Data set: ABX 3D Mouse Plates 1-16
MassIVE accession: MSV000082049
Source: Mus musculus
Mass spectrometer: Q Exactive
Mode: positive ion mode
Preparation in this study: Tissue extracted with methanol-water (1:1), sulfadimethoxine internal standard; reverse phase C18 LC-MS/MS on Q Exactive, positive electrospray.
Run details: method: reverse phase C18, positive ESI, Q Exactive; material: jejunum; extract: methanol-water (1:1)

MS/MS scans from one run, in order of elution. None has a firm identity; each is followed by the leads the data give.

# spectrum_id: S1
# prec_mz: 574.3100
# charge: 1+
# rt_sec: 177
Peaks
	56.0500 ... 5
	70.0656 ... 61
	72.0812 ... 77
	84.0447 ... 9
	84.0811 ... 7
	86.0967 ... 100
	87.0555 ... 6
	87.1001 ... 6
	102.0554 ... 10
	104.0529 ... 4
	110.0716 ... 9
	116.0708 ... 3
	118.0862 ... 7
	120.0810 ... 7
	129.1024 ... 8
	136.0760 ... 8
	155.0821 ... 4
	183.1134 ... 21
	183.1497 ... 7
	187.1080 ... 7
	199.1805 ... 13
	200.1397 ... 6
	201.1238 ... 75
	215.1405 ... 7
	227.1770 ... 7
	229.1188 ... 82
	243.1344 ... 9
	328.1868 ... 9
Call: Best ion formula, uncertain: C25H44N5O10+. A better scan would help confirm this. (p = 0.73).
Assigned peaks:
- 56.0500 = C3H6N+
- 70.0656 = C4H8N+
- 72.0812 = C4H10N+
- 84.0447 = C4H6NO+
- 84.0811 = C5H10N+
- 86.0967 = C5H12N+
- 87.0555 = C3H7N2O+
- 102.0554 = C4H8NO2+
- 110.0716 = C5H8N3+
- 118.0862 = C5H12NO2+
- 120.0810 = C8H10N+
- 129.1024 = C6H13N2O+
- 136.0760 = C8H10NO+
- 183.1134 = C9H15N2O2+
- 183.1497 = C10H19N2O+
- 187.1080 = C8H15N2O3+
- 199.1805 = C11H23N2O+
- 200.1397 = C9H18N3O2+
- 201.1238 = C9H17N2O3+
- 229.1188 = C10H17N2O4+
- 243.1344 = C11H19N2O4+
- 328.1868 = C15H26N3O5+

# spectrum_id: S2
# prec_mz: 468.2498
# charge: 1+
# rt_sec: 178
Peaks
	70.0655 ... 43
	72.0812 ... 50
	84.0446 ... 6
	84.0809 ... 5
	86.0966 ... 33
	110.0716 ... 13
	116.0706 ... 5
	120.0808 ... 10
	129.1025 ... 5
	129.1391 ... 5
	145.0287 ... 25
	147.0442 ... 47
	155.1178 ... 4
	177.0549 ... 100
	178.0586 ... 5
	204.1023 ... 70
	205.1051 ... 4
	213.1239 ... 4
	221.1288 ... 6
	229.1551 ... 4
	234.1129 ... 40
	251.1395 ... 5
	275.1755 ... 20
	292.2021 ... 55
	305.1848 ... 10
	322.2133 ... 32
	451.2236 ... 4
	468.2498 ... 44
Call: [M+H]+ of C26H33N3O5; a weak lead is COc1cc(C=CC(=O)NCCCCNCCCNC(=O)C=Cc2ccc(O)cc2)ccc1O or something close to it. (p = 0.52).
Assigned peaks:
- 70.0655 = C4H8N+
- 72.0812 = C4H10N+
- 84.0446 = C4H6NO+
- 84.0809 = C5H10N+
- 86.0966 = C5H12N+
- 110.0716 = C5H8N3+
- 116.0706 = C5H10NO2+
- 120.0808 = C8H10N+
- 129.1025 = C6H13N2O+
- 129.1391 = C7H17N2+
- 145.0287 = C9H5O2+
- 147.0442 = C9H7O2+
- 155.1178 = C8H15N2O+
- 177.0549 = C10H9O3+
- 204.1023 = C12H14NO2+
- 213.1239 = C10H17N2O3+
- 221.1288 = C12H17N2O2+
- 234.1129 = C13H16NO3+
- 251.1395 = C13H19N2O3+
- 275.1755 = C16H23N2O2+ loss of C10H11NO3
- 292.2021 = C16H26N3O2+ loss of C10H8O3
- 322.2133 = C17H28N3O3+ loss of C9H6O2
- 468.2498 = precursor
Chance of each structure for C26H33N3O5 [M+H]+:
- COc1cc(C=CC(=O)NCCCCNCCCNC(=O)C=Cc2ccc(O)cc2)ccc1O: 4%
- COc1cc(C=CC(=O)NCCCN(CCCCN)C(=O)C=Cc2ccc(O)cc2)ccc1O: 4%
- COc1cc(C=CC(=O)NCCCNCCCCNC(=O)C=Cc2ccc(O)cc2)ccc1O: 3%
- COc1cc(C=CC(=O)N(CCCCN)CCCNC(=O)C=Cc2ccc(O)cc2)ccc1O: 3%
- none of these: 86%

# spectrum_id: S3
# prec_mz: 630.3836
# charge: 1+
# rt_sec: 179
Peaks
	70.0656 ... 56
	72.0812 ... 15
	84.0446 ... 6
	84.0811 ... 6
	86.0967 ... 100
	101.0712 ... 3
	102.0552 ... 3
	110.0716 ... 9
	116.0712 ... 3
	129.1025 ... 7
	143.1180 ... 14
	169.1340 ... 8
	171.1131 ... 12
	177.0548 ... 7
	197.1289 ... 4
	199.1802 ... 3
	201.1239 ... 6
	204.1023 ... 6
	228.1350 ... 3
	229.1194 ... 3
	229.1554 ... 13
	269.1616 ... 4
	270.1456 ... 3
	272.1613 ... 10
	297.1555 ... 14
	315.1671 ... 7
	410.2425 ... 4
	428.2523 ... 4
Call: Fragments with one fitting formula: 171.1131 C8H15N2O2+, 169.1340 C9H17N2O+, 143.1180 C7H15N2O+, 129.1025 C6H13N2O+, 110.0716 C5H8N3+, 86.0967 C5H12N+, 84.0811 C5H10N+, 84.0446 C4H6NO+, 72.0812 C4H10N+, 70.0656 C4H8N+.

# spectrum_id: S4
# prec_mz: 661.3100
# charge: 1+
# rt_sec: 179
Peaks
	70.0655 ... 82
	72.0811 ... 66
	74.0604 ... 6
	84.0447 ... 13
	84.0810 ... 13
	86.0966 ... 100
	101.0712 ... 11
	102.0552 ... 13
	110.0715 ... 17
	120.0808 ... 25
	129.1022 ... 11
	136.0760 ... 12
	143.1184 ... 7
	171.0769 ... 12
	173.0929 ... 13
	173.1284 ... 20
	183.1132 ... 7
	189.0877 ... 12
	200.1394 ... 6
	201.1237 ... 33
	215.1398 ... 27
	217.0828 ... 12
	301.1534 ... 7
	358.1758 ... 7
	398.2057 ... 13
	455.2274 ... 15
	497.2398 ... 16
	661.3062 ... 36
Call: Fragments with one fitting formula: 171.0769 C7H11N2O3+, 143.1184 C7H15N2O+, 136.0760 C8H10NO+, 129.1022 C6H13N2O+, 120.0808 C8H10N+, 110.0715 C5H8N3+, 102.0552 C4H8NO2+, 101.0712 C4H9N2O+, 86.0966 C5H12N+, 84.0810 C5H10N+, 84.0447 C4H6NO+, 74.0604 C3H8NO+, 72.0811 C4H10N+, 70.0655 C4H8N+.

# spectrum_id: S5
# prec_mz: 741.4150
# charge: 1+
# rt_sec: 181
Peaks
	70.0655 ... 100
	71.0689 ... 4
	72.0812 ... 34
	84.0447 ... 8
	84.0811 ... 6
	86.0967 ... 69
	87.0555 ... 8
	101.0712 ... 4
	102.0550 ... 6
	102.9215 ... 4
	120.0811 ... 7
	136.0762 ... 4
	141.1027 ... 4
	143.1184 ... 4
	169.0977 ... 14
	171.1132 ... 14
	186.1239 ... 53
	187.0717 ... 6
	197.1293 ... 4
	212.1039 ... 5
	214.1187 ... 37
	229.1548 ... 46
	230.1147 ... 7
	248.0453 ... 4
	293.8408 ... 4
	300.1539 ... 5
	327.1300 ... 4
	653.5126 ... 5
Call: Best ion formula, uncertain: C33H57N8O11+. A better scan would help confirm this. (p = 0.69).
Assigned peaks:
- 70.0655 = C4H8N+
- 72.0812 = C4H10N+
- 84.0447 = C4H6NO+
- 84.0811 = C5H10N+
- 86.0967 = C5H12N+
- 87.0555 = C3H7N2O+
- 102.0550 = C4H8NO2+
- 120.0811 = C8H10N+
- 136.0762 = C8H10NO+
- 141.1027 = C7H13N2O+
- 143.1184 = C7H15N2O+
- 169.0977 = C8H13N2O2+
- 171.1132 = C8H15N2O2+
- 186.1239 = C8H16N3O2+
- 187.0717 = C7H11N2O4+
- 197.1293 = C10H17N2O2+
- 212.1039 = C9H14N3O3+
- 214.1187 = C9H16N3O3+
- 229.1548 = C11H21N2O3+

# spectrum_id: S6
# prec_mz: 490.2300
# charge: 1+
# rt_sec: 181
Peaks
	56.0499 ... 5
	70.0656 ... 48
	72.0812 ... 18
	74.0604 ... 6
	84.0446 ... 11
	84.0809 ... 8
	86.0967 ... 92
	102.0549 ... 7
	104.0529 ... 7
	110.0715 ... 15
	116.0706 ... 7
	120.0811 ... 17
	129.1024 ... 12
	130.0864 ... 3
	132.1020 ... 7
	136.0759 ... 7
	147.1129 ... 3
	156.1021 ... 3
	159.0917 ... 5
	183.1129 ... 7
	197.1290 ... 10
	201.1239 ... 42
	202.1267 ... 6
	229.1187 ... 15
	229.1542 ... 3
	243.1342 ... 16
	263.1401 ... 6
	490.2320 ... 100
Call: Best ion formula, uncertain: C26H33N3NaO5+. This ion alone may not settle the call. (p = 0.59).
Assigned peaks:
- 56.0499 = C3H6N+
- 70.0656 = C4H8N+
- 72.0812 = C4H10N+
- 74.0604 = C3H8NO+
- 84.0446 = C4H6NO+
- 84.0809 = C5H10N+
- 86.0967 = C5H12N+
- 102.0549 = C4H8NO2+
- 110.0715 = C5H8N3+
- 116.0706 = C5H10NO2+
- 120.0811 = C8H10N+
- 129.1024 = C6H13N2O+
- 132.1020 = C6H14NO2+
- 136.0759 = C8H10NO+
- 159.0917 = C10H11N2+
- 183.1129 = C9H15N2O2+
- 197.1290 = C10H17N2O2+
- 201.1239 = C9H17N2O3+
- 229.1187 = C10H17N2O4+
- 243.1342 = C11H19N2O4+
- 490.2320 = precursor

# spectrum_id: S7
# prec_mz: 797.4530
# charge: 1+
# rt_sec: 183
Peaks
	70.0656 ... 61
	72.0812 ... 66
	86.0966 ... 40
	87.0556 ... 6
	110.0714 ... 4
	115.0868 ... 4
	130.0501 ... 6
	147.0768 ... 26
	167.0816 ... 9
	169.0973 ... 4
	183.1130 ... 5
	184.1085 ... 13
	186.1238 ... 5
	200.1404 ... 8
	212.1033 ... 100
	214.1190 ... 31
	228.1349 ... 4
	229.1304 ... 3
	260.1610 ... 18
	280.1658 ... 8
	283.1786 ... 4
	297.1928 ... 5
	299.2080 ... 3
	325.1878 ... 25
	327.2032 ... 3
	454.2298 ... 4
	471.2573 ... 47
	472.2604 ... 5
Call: Likely formula C35H60N10O11 ([M+H]+, ion C35H61N10O11+). (p = 0.77).
Assigned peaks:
- 70.0656 = C4H8N+
- 72.0812 = C4H10N+
- 86.0966 = C5H12N+
- 87.0556 = C3H7N2O+
- 130.0501 = C5H8NO3+
- 147.0768 = C5H11N2O3+
- 167.0816 = C8H11N2O2+
- 183.1130 = C9H15N2O2+
- 184.1085 = C8H14N3O2+
- 186.1238 = C8H16N3O2+
- 200.1404 = C9H18N3O2+
- 212.1033 = C9H14N3O3+
- 214.1190 = C9H16N3O3+
- 260.1610 = C11H22N3O4+
- 280.1658 = C14H22N3O3+
- 297.1928 = C14H25N4O3+

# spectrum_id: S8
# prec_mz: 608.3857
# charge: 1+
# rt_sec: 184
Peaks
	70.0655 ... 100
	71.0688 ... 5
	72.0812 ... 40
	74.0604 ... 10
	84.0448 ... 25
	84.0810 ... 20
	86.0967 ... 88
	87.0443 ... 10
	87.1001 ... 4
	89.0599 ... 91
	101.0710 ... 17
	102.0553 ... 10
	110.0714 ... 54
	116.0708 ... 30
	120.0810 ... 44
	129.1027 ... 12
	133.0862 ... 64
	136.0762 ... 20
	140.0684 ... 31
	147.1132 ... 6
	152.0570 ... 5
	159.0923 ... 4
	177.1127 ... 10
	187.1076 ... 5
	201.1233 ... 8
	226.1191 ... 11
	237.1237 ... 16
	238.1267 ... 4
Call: Best ion formula, uncertain: C26H58NO14+. (p = 0.78).
Assigned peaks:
- 87.0443 = C4H7O2+
- 89.0599 = C4H9O2+
- 133.0862 = C6H13O3+
- 177.1127 = C8H17O4+

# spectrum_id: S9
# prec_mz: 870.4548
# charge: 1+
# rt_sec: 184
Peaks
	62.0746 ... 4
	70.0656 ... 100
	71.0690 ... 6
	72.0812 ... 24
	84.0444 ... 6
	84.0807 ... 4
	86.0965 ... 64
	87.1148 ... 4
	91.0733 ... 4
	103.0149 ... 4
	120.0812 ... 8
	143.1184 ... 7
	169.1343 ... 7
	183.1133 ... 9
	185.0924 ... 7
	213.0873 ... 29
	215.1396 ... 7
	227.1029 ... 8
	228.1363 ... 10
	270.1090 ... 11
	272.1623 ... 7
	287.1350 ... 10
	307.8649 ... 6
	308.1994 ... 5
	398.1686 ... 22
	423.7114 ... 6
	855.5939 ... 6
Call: Best ion formula, uncertain: C38H64N9O14+. (p = 0.58).
Assigned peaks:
- 70.0656 = C4H8N+
- 72.0812 = C4H10N+
- 84.0444 = C4H6NO+
- 84.0807 = C5H10N+
- 86.0965 = C5H12N+
- 103.0149 = C2H3N2O3+
- 120.0812 = C8H10N+
- 143.1184 = C7H15N2O+
- 169.1343 = C9H17N2O+
- 183.1133 = C9H15N2O2+
- 185.0924 = C8H13N2O3+
- 213.0873 = C9H13N2O4+
- 215.1396 = C10H19N2O3+
- 227.1029 = C10H15N2O4+
- 270.1090 = C11H16N3O5+
- 272.1623 = C13H18N7+

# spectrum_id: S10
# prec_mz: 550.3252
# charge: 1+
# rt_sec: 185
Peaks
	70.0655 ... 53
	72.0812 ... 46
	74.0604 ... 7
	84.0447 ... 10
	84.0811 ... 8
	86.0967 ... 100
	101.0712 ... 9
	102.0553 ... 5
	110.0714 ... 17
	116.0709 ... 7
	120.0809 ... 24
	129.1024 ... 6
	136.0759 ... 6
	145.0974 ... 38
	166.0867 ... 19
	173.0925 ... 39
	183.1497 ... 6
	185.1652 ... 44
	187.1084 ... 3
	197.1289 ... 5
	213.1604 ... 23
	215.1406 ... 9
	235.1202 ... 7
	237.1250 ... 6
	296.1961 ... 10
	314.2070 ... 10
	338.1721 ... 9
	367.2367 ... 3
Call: Likely formula C27H43N5O7 ([M+H]+, ion C27H44N5O7+). Class: Carboxylic acids and derivatives. (p = 0.75).
Assigned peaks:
- 70.0655 = C4H8N+
- 72.0812 = C4H10N+
- 74.0604 = C3H8NO+
- 84.0447 = C4H6NO+
- 84.0811 = C5H10N+
- 86.0967 = C5H12N+
- 101.0712 = C4H9N2O+
- 102.0553 = C4H8NO2+
- 110.0714 = C5H8N3+
- 116.0709 = C5H10NO2+
- 120.0809 = C8H10N+
- 129.1024 = C6H13N2O+
- 136.0759 = C8H10NO+
- 145.0974 = C6H13N2O2+
- 166.0867 = C9H12NO2+
- 173.0925 = C7H13N2O3+
- 183.1497 = C10H19N2O+
- 185.1652 = C10H21N2O+
- 197.1289 = C10H17N2O2+
- 213.1604 = C11H21N2O2+
- 235.1202 = C11H15N4O2+
- 296.1961 = C15H26N3O3+
- 314.2070 = C15H28N3O4+
- 338.1721 = C16H24N3O5+

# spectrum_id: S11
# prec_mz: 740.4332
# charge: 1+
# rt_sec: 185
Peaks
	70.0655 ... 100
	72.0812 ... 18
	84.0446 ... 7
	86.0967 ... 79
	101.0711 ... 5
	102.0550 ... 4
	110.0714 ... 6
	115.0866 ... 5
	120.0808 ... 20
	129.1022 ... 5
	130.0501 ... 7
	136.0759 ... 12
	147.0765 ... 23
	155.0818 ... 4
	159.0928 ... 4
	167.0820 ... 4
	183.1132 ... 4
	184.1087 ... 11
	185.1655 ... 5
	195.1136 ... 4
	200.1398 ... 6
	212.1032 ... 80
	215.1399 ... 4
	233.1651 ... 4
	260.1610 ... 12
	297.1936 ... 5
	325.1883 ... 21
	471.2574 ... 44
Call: Fragments with one fitting formula: 147.0765 C5H11N2O3+, 136.0759 C8H10NO+, 130.0501 C5H8NO3+, 120.0808 C8H10N+, 115.0866 C5H11N2O+, 110.0714 C5H8N3+, 86.0967 C5H12N+, 84.0446 C4H6NO+, 72.0812 C4H10N+, 70.0655 C4H8N+.

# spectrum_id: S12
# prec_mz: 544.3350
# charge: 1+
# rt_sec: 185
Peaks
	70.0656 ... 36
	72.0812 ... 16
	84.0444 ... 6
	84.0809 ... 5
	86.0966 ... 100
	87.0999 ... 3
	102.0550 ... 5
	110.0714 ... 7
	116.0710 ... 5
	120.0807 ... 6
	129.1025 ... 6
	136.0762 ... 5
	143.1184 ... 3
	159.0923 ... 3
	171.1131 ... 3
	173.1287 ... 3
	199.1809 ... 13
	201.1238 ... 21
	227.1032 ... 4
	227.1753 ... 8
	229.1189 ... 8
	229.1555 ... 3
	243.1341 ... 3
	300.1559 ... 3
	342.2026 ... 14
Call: Best ion formula, uncertain: C25H46N5O8+. (p = 0.69).
Assigned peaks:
- 70.0656 = C4H8N+
- 72.0812 = C4H10N+
- 84.0444 = C4H6NO+
- 84.0809 = C5H10N+
- 86.0966 = C5H12N+
- 102.0550 = C4H8NO2+
- 110.0714 = C5H8N3+
- 116.0710 = C5H10NO2+
- 120.0807 = C8H10N+
- 129.1025 = C6H13N2O+
- 136.0762 = C8H10NO+
- 199.1809 = C11H23N2O+
- 201.1238 = C9H17N2O3+
- 227.1753 = C12H23N2O2+
- 229.1189 = C10H17N2O4+
- 342.2026 = C16H28N3O5+

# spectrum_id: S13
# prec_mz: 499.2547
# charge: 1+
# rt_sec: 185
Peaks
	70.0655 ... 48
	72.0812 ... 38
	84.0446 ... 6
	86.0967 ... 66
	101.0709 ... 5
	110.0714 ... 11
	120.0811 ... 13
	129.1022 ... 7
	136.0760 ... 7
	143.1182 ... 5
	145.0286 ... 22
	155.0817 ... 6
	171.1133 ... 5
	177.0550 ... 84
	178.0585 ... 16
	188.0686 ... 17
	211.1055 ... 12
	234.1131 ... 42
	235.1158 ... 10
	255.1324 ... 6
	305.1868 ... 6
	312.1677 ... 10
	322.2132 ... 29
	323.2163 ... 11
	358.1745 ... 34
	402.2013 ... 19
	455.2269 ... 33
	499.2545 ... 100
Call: Likely formula C24H36N4O6 ([M+Na]+, ion C24H36N4NaO6+). A better scan would help confirm this. (p = 0.85).
Assigned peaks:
- 70.0655 = C4H8N+
- 72.0812 = C4H10N+
- 84.0446 = C4H6NO+
- 86.0967 = C5H12N+
- 101.0709 = C4H9N2O+
- 110.0714 = C5H8N3+
- 120.0811 = C8H10N+
- 129.1022 = C6H13N2O+
- 136.0760 = C8H10NO+
- 143.1182 = C7H15N2O+
- 145.0286 = C9H5O2+
- 155.0817 = C7H11N2O2+
- 171.1133 = C8H15N2O2+
- 177.0550 = C10H9O3+
- 188.0686 = C9H11NNaO2+
- 211.1055 = C8H16N2NaO3+
- 234.1131 = C13H16NO3+
- 255.1324 = C10H20N2NaO4+
- 312.1677 = C16H23N3NaO2+ loss of C8H13NO4
- 322.2132 = C17H28N3O3+ loss of C7H8NNaO3
- 358.1745 = C17H25N3NaO4+ loss of C7H11NO2
- 455.2269 = C22H32N4NaO5+ loss of C2H4O
- 499.2545 = precursor
Chance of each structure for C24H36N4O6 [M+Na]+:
- CCC(C)C(N)C(=O)NC(C(=O)NC(Cc1ccccc1)C(=O)N1CCCC1C(=O)O)C(C)O (in silico): 8%
- CCC(C)C(NC(=O)C(N)C(C)O)C(=O)NC(Cc1ccccc1)C(=O)N1CCCC1C(=O)O (in silico): 3%
- none of these: 89%

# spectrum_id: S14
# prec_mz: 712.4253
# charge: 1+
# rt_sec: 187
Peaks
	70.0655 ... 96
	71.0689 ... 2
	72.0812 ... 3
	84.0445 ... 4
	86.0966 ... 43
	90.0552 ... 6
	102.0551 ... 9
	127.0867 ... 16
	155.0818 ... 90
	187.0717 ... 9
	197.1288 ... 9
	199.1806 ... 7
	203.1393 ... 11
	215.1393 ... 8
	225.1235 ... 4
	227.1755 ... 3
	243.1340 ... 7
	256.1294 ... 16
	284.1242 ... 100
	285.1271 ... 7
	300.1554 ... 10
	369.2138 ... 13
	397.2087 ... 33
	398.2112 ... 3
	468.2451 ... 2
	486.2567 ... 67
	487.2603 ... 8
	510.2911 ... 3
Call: Likely formula C33H57N7O10 ([M+H]+, ion C33H58N7O10+). (p = 0.86).
Assigned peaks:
- 70.0655 = C4H8N+
- 86.0966 = C5H12N+
- 90.0552 = C3H8NO2+
- 102.0551 = C4H8NO2+
- 127.0867 = C6H11N2O+
- 155.0818 = C7H11N2O2+
- 187.0717 = C7H11N2O4+
- 197.1288 = C10H17N2O2+
- 199.1806 = C11H23N2O+
- 203.1393 = C9H19N2O3+
- 215.1393 = C10H19N2O3+
- 225.1235 = C11H17N2O3+
- 243.1340 = C11H19N2O4+
- 256.1294 = C11H18N3O4+
- 284.1242 = C12H18N3O5+
- 300.1554 = C13H22N3O5+
- 486.2567 = C21H36N5O8+

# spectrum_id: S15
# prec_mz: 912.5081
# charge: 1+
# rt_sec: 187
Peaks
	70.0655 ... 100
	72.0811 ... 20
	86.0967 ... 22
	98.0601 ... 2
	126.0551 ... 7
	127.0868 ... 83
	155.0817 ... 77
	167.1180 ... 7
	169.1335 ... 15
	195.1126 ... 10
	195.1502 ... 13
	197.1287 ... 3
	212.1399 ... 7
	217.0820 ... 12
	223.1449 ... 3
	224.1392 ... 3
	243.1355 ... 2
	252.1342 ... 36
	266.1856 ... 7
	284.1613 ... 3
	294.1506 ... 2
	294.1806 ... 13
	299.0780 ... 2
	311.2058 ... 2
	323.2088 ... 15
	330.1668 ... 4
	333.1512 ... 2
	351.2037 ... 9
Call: Fragments with one fitting formula: 167.1180 C9H15N2O+, 155.0817 C7H11N2O2+, 127.0868 C6H11N2O+, 126.0551 C6H8NO2+, 86.0967 C5H12N+, 72.0811 C4H10N+, 70.0655 C4H8N+.

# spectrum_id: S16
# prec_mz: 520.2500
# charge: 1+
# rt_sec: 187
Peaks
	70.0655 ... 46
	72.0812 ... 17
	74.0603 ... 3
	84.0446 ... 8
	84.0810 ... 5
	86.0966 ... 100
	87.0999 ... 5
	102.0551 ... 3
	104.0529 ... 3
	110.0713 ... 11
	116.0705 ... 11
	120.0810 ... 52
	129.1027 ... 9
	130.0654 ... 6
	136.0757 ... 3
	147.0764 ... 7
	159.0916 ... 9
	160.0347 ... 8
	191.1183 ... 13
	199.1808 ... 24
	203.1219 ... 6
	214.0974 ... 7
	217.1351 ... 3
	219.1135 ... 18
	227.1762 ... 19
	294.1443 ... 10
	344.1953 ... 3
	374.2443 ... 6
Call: Candidate ion formulas, none certain: C22H38N3O11+ 0.40. Fragments with one fitting formula: 159.0916 C10H11N2+, 147.0764 C5H11N2O3+, 130.0654 C9H8N+, 129.1027 C6H13N2O+, 120.0810 C8H10N+, 116.0705 C5H10NO2+, 110.0713 C5H8N3+, 86.0966 C5H12N+, 84.0810 C5H10N+, 84.0446 C4H6NO+, 72.0812 C4H10N+, 70.0655 C4H8N+.

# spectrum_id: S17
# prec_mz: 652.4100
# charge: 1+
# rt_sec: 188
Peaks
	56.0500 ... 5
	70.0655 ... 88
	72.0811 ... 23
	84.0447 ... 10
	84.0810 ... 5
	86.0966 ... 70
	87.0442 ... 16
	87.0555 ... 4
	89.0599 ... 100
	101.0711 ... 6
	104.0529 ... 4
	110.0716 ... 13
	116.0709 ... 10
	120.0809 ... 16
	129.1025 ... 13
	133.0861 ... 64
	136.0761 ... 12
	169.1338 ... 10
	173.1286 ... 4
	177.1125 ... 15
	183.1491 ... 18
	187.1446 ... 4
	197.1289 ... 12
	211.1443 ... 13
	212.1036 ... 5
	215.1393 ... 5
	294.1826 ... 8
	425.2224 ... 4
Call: Best ion formula, uncertain: C28H62NO15+. This ion alone may not settle the call. (p = 0.69).
Assigned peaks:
- 87.0442 = C4H7O2+
- 89.0599 = C4H9O2+
- 133.0861 = C6H13O3+
- 177.1125 = C8H17O4+

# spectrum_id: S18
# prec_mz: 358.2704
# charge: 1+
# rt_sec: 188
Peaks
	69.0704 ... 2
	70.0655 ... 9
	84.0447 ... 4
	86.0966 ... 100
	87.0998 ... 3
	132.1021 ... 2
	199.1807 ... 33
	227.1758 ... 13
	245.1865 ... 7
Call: Likely formula C18H35N3O4 ([M+H]+, ion C18H36N3O4+). (p = 0.99).
Assigned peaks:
- 70.0655 = C4H8N+
- 86.0966 = C5H12N+
- 199.1807 = C11H23N2O+ loss of C7H13NO3
- 227.1758 = C12H23N2O2+ loss of C6H13NO2
- 245.1865 = C12H25N2O3+ loss of C6H11NO
Chance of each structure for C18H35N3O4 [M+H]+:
- Leu-leu-leu, CC(C)CC(N)C(=O)NC(CC(C)C)C(=O)NC(CC(C)C)C(=O)O: 15%
- Ile-Ile-Ile, CCC(C)C(N)C(=O)NC(C(=O)NC(C(=O)O)C(C)CC)C(C)CC: 4%
- none of these: 81%

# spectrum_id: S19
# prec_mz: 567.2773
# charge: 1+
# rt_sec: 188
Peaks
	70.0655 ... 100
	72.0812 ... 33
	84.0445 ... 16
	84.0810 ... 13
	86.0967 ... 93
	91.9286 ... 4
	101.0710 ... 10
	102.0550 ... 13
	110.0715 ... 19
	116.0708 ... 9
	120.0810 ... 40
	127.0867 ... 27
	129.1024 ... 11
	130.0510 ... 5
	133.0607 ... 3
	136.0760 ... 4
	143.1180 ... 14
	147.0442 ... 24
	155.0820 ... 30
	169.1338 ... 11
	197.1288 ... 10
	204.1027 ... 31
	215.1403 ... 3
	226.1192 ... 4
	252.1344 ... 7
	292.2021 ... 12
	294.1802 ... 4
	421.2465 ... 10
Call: Best ion formula, uncertain: C28H40N4NaO7+. This ion alone may not settle the call. (p = 0.52).
Assigned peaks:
- 70.0655 = C4H8N+
- 72.0812 = C4H10N+
- 84.0445 = C4H6NO+
- 84.0810 = C5H10N+
- 86.0967 = C5H12N+
- 101.0710 = C4H9N2O+
- 102.0550 = C4H8NO2+
- 110.0715 = C5H8N3+
- 116.0708 = C5H10NO2+
- 120.0810 = C8H10N+
- 127.0867 = C6H11N2O+
- 129.1024 = C6H13N2O+
- 130.0510 = C5H8NO3+
- 143.1180 = C7H15N2O+
- 147.0442 = C9H7O2+
- 155.0820 = C7H11N2O2+
- 169.1338 = C9H17N2O+
- 197.1288 = C10H17N2O2+
- 204.1027 = C12H14NO2+
- 252.1344 = C12H18N3O3+
- 292.2021 = C16H26N3O2+
